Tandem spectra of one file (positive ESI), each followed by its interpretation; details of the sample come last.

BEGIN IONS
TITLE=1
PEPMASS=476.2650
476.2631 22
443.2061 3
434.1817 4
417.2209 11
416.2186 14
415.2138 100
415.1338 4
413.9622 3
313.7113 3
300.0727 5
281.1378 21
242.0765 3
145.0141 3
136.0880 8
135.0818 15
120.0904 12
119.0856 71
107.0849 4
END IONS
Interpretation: Not annotated. RT = 7.3 min

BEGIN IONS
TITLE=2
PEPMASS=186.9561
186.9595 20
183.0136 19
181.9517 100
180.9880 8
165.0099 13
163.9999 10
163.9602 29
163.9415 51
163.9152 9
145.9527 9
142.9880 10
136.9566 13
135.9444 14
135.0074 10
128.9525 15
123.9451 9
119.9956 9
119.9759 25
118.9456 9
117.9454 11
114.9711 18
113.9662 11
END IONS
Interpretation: Likely inorganic or metal-containing ion. A better scan would help confirm this. RT = 13.5 min

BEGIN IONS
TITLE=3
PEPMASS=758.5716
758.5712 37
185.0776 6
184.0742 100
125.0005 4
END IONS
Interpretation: Tentatively the lipid PC 34:2 (C42H80NO8P, [M+H]+). RT = 10.6 min

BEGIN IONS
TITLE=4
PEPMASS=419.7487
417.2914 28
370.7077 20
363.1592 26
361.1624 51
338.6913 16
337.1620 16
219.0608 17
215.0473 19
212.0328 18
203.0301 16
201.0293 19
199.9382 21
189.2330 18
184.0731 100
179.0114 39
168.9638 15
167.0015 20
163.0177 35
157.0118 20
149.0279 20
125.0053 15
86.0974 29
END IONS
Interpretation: No annotation. RT = 12.4 min

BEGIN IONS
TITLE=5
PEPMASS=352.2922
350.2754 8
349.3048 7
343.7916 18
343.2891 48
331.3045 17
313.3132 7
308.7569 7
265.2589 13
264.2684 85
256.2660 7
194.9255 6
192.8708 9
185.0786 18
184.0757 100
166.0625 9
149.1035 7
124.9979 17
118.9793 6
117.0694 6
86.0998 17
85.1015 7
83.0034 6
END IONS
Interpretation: No annotation. RT = 10.3 min

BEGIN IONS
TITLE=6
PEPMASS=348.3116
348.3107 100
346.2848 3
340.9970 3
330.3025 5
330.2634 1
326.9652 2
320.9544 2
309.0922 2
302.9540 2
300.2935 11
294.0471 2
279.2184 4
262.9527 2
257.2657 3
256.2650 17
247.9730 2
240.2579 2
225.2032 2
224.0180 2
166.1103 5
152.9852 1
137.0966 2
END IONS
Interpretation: Neutral losses: H2O to 330.3025. Peaks explained: 330.3025 C19H40NO3+, 256.2650 C16H34NO+, 137.0966 C9H13O+. Best ion formula, uncertain: C19H42NO4+. RT = 7.0 min

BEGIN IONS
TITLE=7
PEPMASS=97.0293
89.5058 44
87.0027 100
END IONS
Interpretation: Best ion formula, uncertain: C5H5O2+. A better scan would help confirm this. RT = 14.5 min

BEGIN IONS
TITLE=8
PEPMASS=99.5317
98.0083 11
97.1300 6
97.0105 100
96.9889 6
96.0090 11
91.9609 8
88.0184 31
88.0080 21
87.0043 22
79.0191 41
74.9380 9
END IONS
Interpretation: Not annotated. RT = 13.4 min

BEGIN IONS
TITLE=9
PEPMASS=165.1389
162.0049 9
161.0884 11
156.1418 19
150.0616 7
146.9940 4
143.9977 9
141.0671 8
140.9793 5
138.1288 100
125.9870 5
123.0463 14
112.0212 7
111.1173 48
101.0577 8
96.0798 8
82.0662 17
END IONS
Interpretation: Neutral losses: HCN to 138.1288. Likely formula C10H16N2 ([M+H]+, ion C10H17N2+). A better scan would help confirm this. RT = 5.8 min

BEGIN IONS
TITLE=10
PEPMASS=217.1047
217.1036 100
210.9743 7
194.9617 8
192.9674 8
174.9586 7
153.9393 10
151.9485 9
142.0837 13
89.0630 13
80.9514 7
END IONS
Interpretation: Likely inorganic or metal-containing ion. A better scan would help confirm this. RT = 12.7 min

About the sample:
Mass spectrometer: maXis
Sample metadata: run type: blank
Project: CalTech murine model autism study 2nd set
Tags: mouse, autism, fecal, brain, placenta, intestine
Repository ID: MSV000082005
